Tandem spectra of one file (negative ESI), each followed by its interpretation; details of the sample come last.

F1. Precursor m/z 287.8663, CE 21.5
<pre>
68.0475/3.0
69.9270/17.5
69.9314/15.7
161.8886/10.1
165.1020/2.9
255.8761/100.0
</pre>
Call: Reads as inorganic or metal-containing ion. Eluted at 1632 s.

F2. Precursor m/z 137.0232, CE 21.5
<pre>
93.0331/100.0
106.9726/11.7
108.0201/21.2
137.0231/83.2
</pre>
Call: Reads as inorganic or metal-containing ion. A better scan would help confirm this. Eluted at 1631 s.

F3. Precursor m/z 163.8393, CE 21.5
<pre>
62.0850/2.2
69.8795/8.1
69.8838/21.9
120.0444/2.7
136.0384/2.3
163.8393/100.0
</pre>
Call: Reads as inorganic or metal-containing ion. Eluted at 1632 s.

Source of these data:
Organism or sample type: Solanum lycopersicum
Mass spectrometer: Thermo Q Exactive Plus Orbitrap
Sample metadata: strain: Moneymaker; material: roots; treatment: hypoxia (48 h waterlogging); extract: isopropanol/chloroform/methanol lipid extraction; method: C30 reversed phase, negative mode; chromatography: Reversed phase; Thermo Accucore C30 (150 x 2.1mm,2.6um)
Dataset: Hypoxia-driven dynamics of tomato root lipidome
